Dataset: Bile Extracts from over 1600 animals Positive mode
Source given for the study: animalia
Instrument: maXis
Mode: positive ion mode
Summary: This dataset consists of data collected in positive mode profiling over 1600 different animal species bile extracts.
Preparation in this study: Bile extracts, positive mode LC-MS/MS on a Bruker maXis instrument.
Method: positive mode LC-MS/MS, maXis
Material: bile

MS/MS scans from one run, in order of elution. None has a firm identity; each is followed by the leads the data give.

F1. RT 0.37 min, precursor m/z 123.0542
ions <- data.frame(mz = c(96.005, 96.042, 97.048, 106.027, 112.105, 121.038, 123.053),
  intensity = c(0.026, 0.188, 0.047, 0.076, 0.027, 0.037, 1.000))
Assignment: Precursor loses NH3 to 106.027, HCN to 96.042. No confident formula. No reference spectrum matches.

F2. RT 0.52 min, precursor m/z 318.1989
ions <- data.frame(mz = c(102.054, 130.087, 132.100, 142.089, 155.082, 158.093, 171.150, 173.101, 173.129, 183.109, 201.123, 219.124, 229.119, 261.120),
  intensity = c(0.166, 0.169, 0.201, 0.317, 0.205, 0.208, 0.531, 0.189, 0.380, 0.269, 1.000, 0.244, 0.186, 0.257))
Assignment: By mass alone: 171.150 C9H19N2O+, 102.054 C4H8NO2+. No confident formula. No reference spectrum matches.

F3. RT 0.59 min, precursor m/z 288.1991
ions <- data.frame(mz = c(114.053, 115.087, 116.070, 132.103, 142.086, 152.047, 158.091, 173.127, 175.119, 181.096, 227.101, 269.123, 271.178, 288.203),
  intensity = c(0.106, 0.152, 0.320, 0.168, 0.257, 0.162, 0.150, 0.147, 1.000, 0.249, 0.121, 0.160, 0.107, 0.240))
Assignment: By mass alone: 116.070 C5H10NO2+. No confident formula. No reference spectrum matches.

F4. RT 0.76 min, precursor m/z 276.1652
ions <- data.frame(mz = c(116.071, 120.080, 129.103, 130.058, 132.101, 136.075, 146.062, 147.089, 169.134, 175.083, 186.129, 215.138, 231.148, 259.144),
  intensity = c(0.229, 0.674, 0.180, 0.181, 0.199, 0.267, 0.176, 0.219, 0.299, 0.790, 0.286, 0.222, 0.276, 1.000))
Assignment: By mass alone: 116.071 C5H10NO2+. No confident formula. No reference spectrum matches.

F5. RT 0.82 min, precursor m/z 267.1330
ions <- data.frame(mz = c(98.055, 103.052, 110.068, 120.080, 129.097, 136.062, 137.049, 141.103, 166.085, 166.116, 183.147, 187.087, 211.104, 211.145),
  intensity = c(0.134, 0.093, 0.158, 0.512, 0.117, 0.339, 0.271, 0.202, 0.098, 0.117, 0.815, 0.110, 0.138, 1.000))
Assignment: Ion formula probably C13H19N2O4+. This ion alone may not settle the call.
Peaks: 211.145 C11H19N2O2+ loss of C2O2 | 187.087 C11H11N2O+ loss of C2H8O3 | 183.147 C10H19N2O+ loss of C3O3 | 166.085 C9H12NO2+ | 141.103 C7H13N2O+ | 120.080 C8H10N+

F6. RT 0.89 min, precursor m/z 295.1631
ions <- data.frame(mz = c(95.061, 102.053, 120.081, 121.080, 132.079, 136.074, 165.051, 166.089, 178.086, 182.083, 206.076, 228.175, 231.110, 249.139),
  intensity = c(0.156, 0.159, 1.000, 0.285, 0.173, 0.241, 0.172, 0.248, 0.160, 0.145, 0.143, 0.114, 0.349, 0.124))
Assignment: Ion formula probably C15H23N2O4+. This spectrum alone may not be enough to confirm it.
Peaks: 231.110 C13H15N2O2+ loss of C2H8O2 | 178.086 C10H12NO2+ | 136.074 C8H10NO+ | 132.079 C9H10N+ | 120.081 C8H10N+ | 102.053 C4H8NO2+ | 95.061 C5H7N2+

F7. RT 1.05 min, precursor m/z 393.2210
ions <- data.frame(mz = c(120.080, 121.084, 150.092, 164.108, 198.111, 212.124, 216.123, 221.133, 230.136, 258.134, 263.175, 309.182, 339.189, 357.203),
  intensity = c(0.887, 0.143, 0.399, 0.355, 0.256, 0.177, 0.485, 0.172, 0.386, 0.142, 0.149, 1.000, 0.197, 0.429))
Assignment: Likely formula C17H32N2O8 ([M+H]+, ion C17H33N2O8+). This scan alone may not settle the call.
Peaks: 357.203 C17H29N2O6+ loss of 2 H2O | 339.189 C17H27N2O5+ loss of 3 H2O | 309.182 C16H25N2O4+ loss of CH8O4 | 263.175 C15H23N2O2+ | 258.134 C12H20NO5+ | 230.136 C11H20NO4+ | 216.123 C10H18NO4+ | 198.111 C10H16NO3+ | 164.108 C10H14NO+ | 150.092 C9H12NO+ | 120.080 C8H10N+

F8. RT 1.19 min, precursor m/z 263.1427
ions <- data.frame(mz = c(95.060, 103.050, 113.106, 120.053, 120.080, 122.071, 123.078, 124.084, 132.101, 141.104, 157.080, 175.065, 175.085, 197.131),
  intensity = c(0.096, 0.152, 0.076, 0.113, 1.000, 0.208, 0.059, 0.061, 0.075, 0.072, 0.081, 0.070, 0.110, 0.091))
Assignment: By mass alone: 113.106 C6H13N2+. Tentative formulas, best first: C11H23N2O3S+, score 0.16. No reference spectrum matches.

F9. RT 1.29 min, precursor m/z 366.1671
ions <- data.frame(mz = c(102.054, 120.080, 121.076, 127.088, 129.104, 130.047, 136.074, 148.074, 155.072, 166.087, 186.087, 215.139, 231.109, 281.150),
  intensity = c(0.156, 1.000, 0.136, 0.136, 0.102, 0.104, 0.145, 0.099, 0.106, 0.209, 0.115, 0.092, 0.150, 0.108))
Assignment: By mass alone: 127.088 C6H11N2O+, 102.054 C4H8NO2+. No confident formula. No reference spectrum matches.

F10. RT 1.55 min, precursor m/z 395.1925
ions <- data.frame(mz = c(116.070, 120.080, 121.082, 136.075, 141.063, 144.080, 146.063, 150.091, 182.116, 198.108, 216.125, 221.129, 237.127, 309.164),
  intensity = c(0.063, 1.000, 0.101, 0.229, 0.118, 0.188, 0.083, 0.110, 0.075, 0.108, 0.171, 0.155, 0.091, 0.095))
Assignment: By mass alone: 144.080 C10H10N+, 116.070 C5H10NO2+. No confident formula. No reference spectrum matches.

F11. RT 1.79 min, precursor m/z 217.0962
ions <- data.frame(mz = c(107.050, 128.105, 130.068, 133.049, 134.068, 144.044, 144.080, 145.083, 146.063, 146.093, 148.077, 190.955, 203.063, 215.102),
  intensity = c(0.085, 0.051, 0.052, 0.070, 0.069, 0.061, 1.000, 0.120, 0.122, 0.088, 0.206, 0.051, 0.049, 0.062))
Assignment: Ion formula probably C12H13N2O2+.
Peaks: 144.080 C10H10N+ loss of C2H3NO2 | 144.044 C9H6NO+ loss of C3H7NO | 107.050 C7H7O+

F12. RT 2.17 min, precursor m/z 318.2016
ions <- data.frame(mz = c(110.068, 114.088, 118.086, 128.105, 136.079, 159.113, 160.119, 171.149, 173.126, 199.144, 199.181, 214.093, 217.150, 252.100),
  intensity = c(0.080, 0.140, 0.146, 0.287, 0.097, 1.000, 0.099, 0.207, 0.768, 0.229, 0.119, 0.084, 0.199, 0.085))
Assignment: Ion formula probably C14H28N3O5+.
Peaks: 199.181 C11H23N2O+ | 199.144 C10H19N2O2+ | 171.149 C9H19N2O+ | 159.113 C7H15N2O2+ | 118.086 C5H12NO2+

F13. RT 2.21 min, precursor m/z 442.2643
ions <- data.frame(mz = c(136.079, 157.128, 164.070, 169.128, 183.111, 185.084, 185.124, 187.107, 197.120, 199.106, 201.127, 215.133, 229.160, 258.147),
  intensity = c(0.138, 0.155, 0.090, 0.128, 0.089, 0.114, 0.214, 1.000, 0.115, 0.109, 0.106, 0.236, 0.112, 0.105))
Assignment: Likely formula C20H35N5O6 ([M+H]+, ion C20H36N5O6+). Likely class: Polypeptides. This scan alone may not settle the call.
Peaks: 229.160 C16H21O+ | 201.127 C14H17O+ | 199.106 C9H15N2O3+ | 187.107 C8H15N2O3+ | 164.070 C9H10NO2+

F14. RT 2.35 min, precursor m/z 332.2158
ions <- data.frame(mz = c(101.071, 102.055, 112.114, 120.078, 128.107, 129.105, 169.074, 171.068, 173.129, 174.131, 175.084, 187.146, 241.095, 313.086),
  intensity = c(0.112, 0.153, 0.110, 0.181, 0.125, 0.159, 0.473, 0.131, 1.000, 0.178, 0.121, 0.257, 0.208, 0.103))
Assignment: Ion formula probably C15H30N3O5+. This scan alone may not settle the call.
Ranked candidates for C15H29N3O5 [M+H]+: Ser-Ile-Ile, CCC(C)C(NC(=O)C(NC(=O)C(N)CO)C(C)CC)C(=O)O 10% | Thr-Val-Leu, CC(C)CC(NC(=O)C(NC(=O)C(N)C(C)O)C(C)C)C(=O)O 9% | Ser-Leu-Leu, CC(C)CC(NC(=O)C(CC(C)C)NC(=O)C(N)CO)C(=O)O 6% | Ser-Ile-Leu, CCC(C)C(NC(=O)C(N)CO)C(=O)NC(CC(C)C)C(=O)O 4% | Ser-Leu-Ile, CCC(C)C(NC(=O)C(CC(C)C)NC(=O)C(N)CO)C(=O)O 4% | none of these 67%
Peaks: 187.146 C14H19+ | 173.129 C8H17N2O2+ | 128.107 C7H14NO+ | 102.055 C4H8NO2+ | 101.071 C4H9N2O+

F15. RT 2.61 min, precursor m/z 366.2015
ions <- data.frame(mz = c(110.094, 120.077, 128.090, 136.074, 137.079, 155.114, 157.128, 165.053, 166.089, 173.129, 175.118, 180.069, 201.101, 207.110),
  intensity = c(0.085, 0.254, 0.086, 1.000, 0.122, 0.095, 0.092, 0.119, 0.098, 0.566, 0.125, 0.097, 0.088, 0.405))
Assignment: Likely formula C18H27N3O5 ([M+H]+, ion C18H28N3O5+).
Ranked candidates for C18H27N3O5 [M+H]+: Tyr-Ala-Leu, CC(C)CC(NC(=O)C(C)NC(=O)C(N)Cc1ccc(O)cc1)C(=O)O 30% | Tyr-Ala-Ile, CCC(C)C(NC(=O)C(C)NC(=O)C(N)Cc1ccc(O)cc1)C(=O)O 13% | Ala-Tyr-Leu, CC(C)CC(NC(=O)C(Cc1ccc(O)cc1)NC(=O)C(C)N)C(=O)O 11% | Ala-Tyr-Ile, CCC(C)C(NC(=O)C(Cc1ccc(O)cc1)NC(=O)C(C)N)C(=O)O 9% | none of these 37%
Peaks: 201.101 C12H13N2O+ | 173.129 C8H17N2O2+ | 165.053 C9H9O3+ | 136.074 C8H10NO+ | 120.077 C3H10N3O2+

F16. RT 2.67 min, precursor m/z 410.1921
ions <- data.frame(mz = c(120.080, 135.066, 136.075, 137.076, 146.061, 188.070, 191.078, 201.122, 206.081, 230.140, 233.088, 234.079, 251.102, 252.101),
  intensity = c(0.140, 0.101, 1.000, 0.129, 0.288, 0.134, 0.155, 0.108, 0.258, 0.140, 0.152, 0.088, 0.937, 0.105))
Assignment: Likely formula C19H27N3O7 ([M+H]+, ion C19H28N3O7+). Likely class: Polypeptides.
Ranked candidates for C19H27N3O7 [M+H]+: Asp-Tyr-Ile, CCC(C)C(NC(=O)C(Cc1ccc(O)cc1)NC(=O)C(N)CC(=O)O)C(=O)O 10% | Asp-Tyr-Leu, CC(C)CC(NC(=O)C(Cc1ccc(O)cc1)NC(=O)C(N)CC(=O)O)C(=O)O 9% | none of these 81%
Peaks: 252.101 C16H14NO2+ | 251.102 C12H15N2O4+ | 206.081 C11H12NO3+ | 201.122 C9H17N2O3+ | 188.070 C11H10NO2+ | 146.061 C9H8NO+ | 136.075 C8H10NO+ | 135.066 C5H11O4+ | 120.080 C8H10N+

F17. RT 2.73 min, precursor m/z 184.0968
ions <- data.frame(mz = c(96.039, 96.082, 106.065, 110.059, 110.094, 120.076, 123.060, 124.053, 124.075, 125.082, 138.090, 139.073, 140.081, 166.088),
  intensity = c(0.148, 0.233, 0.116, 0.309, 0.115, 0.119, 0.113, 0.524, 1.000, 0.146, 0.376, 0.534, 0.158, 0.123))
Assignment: Likely formula C9H13NO3 ([M+H]+, ion C9H14NO3+).

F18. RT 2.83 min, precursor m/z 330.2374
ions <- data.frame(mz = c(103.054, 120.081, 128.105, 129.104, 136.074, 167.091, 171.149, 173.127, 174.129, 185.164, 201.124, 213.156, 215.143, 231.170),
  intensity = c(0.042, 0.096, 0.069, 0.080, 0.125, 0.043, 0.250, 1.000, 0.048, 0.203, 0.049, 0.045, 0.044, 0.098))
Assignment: Likely formula C16H31N3O4 ([M+H]+, ion C16H32N3O4+). This scan alone may not settle the call.
Ranked candidates for C16H31N3O4 [M+H]+: Leu-Val-Val, CC(C)CC(N)C(=O)NC(C(=O)NC(C(=O)O)C(C)C)C(C)C 28% | Ile-Val-Val, CCC(C)C(N)C(=O)NC(C(=O)NC(C(=O)O)C(C)C)C(C)C 9% | Val-Ile-Val, CCC(C)C(NC(=O)C(N)C(C)C)C(=O)NC(C(=O)O)C(C)C 7% | Val-Leu-Val, CC(C)CC(NC(=O)C(N)C(C)C)C(=O)NC(C(=O)O)C(C)C 4% | none of these 52%
Peaks: 231.170 C11H23N2O3+ loss of C5H9NO | 215.143 C15H19O+ | 201.124 C9H17N2O3+ | 185.164 C10H21N2O+ | 173.127 C8H17N2O2+ | 171.149 C9H19N2O+ | 120.081 C8H10N+ | 103.054 C8H7+

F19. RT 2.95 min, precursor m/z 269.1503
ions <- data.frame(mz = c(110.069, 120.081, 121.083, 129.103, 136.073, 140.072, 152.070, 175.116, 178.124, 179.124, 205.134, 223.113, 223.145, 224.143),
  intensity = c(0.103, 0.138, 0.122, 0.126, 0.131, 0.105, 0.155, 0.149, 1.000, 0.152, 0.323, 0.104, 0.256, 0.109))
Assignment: Precursor loses CH2O2 to 223.145, CH2O2 + H2O to 205.134. By mass alone: 129.103 C6H13N2O+, 120.081 C8H10N+. No confident formula. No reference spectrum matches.

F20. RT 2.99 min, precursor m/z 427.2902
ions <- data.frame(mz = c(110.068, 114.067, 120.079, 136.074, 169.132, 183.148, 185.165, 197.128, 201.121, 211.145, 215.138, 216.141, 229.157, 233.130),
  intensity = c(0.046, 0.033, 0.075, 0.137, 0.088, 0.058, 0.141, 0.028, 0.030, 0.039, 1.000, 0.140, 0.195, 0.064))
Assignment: Likely formula C21H38N4O5 ([M+H]+, ion C21H39N4O5+).
Ranked candidates for C21H38N4O5 [M+H]+: CC(C)CC(NC(=O)C(N)C(C)C)C(=O)N1CCCC1C(=O)NC(C(=O)O)C(C)C 7% | CCC(C)C(NC(=O)C(N)C(C)C)C(=O)N1CCCC1C(=O)NC(C(=O)O)C(C)C (in silico) 3% | CC(C)CC(N)C(=O)NC(C(=O)N1CCCC1C(=O)NC(C(=O)O)C(C)C)C(C)C (in silico) 3% | none of these 87%
Peaks: 233.130 C13H17N2O2+ | 229.157 C16H21O+ | 215.138 C10H19N2O3+ | 185.165 C10H21N2O+ | 183.148 C10H19N2O+ | 169.132 C9H17N2O+ | 120.079 C8H10N+

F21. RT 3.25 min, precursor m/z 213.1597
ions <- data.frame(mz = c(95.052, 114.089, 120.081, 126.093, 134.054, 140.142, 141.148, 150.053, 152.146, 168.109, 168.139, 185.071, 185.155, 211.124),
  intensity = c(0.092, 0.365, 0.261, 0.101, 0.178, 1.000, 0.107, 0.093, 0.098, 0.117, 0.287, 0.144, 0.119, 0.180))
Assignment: Tentatively Brivaracetam, CCCC1CC(=O)N(C(CC)C(N)=O)C1 (C11H20N2O2, [M+H]+).

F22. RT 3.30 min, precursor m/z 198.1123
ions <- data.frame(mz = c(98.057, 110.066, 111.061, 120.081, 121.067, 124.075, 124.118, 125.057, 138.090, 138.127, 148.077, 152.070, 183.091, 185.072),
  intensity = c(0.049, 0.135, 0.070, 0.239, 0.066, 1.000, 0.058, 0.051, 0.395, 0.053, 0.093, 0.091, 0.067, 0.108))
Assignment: Likely formula C10H15NO3 ([M+H]+, ion C10H16NO3+).
Ranked candidates for C10H15NO3 [M+H]+: 2-Carbomethoxytropinone, COC(=O)C1C(=O)CC2CCC1N2C 16% | none of these 84%
Peaks: 152.070 C8H10NO2+ loss of C2H6O | 138.090 C8H12NO+ loss of C2H4O2 | 124.075 C7H10NO+ loss of C3H6O2 | 120.081 C8H10N+ loss of C2H6O3

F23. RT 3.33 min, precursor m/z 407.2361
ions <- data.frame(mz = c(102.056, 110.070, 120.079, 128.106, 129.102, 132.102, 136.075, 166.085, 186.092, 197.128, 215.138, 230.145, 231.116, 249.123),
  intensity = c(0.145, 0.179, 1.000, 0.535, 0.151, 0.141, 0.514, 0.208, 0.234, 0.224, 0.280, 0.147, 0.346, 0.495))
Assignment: By mass alone: 102.056 C4H8NO2+. No confident formula. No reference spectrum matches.

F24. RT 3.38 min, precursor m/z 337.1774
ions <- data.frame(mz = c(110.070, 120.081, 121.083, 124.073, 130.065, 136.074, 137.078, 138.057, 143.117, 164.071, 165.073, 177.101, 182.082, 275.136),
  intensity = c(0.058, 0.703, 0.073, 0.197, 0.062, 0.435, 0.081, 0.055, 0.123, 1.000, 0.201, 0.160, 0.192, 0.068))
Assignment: By mass alone: 130.065 C9H8N+, 120.081 C8H10N+. Commonly read as 120.081 (phenylalanine immonium), though other structures fit. No confident formula. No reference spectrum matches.

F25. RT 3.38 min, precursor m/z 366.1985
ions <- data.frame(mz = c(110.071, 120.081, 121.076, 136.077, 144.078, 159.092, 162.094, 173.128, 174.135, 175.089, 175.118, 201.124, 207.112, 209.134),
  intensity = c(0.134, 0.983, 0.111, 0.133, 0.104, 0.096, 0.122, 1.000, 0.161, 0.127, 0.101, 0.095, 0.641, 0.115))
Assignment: Likely formula C18H27N3O5 ([M+H]+, ion C18H28N3O5+). This scan alone may not settle the call.
Ranked candidates for C18H27N3O5 [M+H]+: Leu-Ser-Phe, CC(C)CC(N)C(=O)NC(CO)C(=O)NC(Cc1ccccc1)C(=O)O 11% | Ser-Phe-Ile, CCC(C)C(NC(=O)C(Cc1ccccc1)NC(=O)C(N)CO)C(=O)O 8% | Phe-Ser-Ile, CCC(C)C(NC(=O)C(CO)NC(=O)C(N)Cc1ccccc1)C(=O)O 8% | Ser-Phe-Leu, CC(C)CC(NC(=O)C(Cc1ccccc1)NC(=O)C(N)CO)C(=O)O 7% | Ser-Leu-Phe, CC(C)CC(NC(=O)C(N)CO)C(=O)NC(Cc1ccccc1)C(=O)O 7% | none of these 59%
Peaks: 207.112 C11H15N2O2+ | 201.124 C9H17N2O3+ | 173.128 C8H17N2O2+ | 159.092 C10H11N2+ | 121.076 C7H9N2+ | 120.081 C8H10N+ | 110.071 C5H8N3+

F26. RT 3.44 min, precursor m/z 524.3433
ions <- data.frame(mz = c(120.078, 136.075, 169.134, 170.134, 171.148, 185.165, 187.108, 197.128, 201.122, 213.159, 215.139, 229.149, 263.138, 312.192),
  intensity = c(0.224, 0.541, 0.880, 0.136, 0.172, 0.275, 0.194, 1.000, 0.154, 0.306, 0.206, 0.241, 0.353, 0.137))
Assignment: By mass alone: 169.134 C9H17N2O+. No confident formula. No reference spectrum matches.

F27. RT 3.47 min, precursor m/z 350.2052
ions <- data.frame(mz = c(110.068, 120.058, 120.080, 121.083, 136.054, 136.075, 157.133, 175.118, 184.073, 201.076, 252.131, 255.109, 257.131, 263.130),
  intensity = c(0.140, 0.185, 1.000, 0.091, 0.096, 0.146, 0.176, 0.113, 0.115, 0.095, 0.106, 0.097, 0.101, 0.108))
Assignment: Ion formula probably C18H28N3O4+.
Ranked candidates for C18H27N3O4 [M+H]+: Phe-Ala-Ile, CCC(C)C(NC(=O)C(C)NC(=O)C(N)Cc1ccccc1)C(=O)O 34% | none of these 66%
Peaks: 157.133 C8H17N2O+ | 136.075 C8H10NO+ | 120.080 C8H10N+

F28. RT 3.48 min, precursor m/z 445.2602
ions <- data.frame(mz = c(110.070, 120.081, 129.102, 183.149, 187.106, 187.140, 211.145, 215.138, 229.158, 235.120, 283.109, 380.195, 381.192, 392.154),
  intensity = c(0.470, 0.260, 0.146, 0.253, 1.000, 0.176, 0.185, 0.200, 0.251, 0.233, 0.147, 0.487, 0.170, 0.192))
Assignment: By mass alone: 120.081 C8H10N+. Commonly read as 120.081 (phenylalanine immonium), though other structures fit. No confident formula. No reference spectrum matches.

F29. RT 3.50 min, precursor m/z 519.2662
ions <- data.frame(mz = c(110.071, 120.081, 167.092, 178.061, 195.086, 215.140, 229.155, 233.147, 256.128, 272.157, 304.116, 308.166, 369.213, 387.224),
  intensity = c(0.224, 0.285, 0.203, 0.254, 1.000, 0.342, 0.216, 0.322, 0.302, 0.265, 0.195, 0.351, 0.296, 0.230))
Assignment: Precursor loses C5H8O4 to 387.224. By mass alone: 120.081 C8H10N+. Commonly read as 120.081 (phenylalanine immonium), though other structures fit. No confident formula. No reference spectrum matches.
